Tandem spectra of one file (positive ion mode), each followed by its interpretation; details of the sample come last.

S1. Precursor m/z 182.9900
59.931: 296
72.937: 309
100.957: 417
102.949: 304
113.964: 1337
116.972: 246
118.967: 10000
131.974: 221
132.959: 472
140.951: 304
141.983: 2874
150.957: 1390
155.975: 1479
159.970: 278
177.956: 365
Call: Reads as inorganic or metal-containing ion. It comes off at 536 s.

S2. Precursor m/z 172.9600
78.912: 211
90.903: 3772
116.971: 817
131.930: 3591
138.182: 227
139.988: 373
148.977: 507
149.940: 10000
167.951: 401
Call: Reads as inorganic or metal-containing ion. It comes off at 539 s.

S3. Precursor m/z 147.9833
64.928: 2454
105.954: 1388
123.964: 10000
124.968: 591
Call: Reads as inorganic or metal-containing ion. It comes off at 545 s.

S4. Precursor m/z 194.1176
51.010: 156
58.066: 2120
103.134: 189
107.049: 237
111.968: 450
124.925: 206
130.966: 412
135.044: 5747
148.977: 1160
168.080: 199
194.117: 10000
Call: Tentatively (4-carboxyphenyl)methyl-trimethylazanium, C[N+](C)(C)Cc1ccc(C(=O)O)cc1 (C11H16NO2, [M]+). It comes off at 546 s.
Annotated peaks: 58.066: C3H8N+ (C8H8O2 lost) | 107.049: C7H7O+ (C4H9NO lost) | 135.044: C8H7O2+ (C3H9N lost) | 194.117: C11H16NO2+ precursor
Structure candidates for C11H16NO2 [M]+, most likely first: (4-carboxyphenyl)methyl-trimethylazanium, C[N+](C)(C)Cc1ccc(C(=O)O)cc1 (0.56) | (3-carboxyphenyl)methyl-trimethylazanium, C[N+](C)(C)Cc1cccc(C(=O)O)c1 (0.06) | not listed (0.38)

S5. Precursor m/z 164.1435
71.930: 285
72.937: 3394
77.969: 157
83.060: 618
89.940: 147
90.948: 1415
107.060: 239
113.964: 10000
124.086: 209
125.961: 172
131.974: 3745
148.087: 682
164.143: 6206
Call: Reads as inorganic or metal-containing ion. It comes off at 551 s.

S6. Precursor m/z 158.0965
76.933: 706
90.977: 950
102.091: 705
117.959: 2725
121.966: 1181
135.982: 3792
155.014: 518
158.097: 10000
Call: Reads as inorganic or metal-containing ion. This scan alone may not settle the call. It comes off at 551 s.

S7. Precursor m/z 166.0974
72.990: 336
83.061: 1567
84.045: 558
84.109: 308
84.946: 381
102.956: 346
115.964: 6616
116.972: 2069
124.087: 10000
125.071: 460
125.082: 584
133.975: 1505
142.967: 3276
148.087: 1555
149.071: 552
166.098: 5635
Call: The ion is C8H12N3O+. This scan alone may not settle the call. It comes off at 554 s.

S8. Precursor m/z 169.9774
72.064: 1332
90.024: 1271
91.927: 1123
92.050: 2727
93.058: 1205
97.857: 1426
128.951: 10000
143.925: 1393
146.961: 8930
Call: Reads as inorganic or metal-containing ion. It comes off at 560 s.

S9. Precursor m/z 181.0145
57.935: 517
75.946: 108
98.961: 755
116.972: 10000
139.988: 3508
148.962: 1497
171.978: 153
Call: Reads as inorganic or metal-containing ion. It comes off at 562 s.

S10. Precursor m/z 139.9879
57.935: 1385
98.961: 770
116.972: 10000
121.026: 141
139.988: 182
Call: Reads as inorganic or metal-containing ion. It comes off at 566 s.

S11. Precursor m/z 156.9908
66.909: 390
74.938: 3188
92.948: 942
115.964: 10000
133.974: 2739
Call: Reads as inorganic or metal-containing ion. It comes off at 577 s.

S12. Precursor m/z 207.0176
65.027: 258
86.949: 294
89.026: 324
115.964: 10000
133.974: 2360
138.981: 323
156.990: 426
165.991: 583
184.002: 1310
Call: Reads as inorganic or metal-containing ion. It comes off at 577 s.

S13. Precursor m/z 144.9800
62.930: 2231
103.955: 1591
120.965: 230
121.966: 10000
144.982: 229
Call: Reads as inorganic or metal-containing ion. This scan alone may not settle the call. It comes off at 585 s.

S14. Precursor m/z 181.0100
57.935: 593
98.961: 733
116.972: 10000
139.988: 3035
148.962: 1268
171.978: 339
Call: Reads as inorganic or metal-containing ion. It comes off at 592 s.

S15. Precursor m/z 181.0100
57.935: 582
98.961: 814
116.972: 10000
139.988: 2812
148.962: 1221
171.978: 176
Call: Reads as inorganic or metal-containing ion. It comes off at 622 s.

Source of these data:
Instrument: Q Exactive
Run type: blank
Method: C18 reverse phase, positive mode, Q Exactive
Data set: ONR Primary - Stool
Tags: GNPS, stool, sleep, metabolomics
Repository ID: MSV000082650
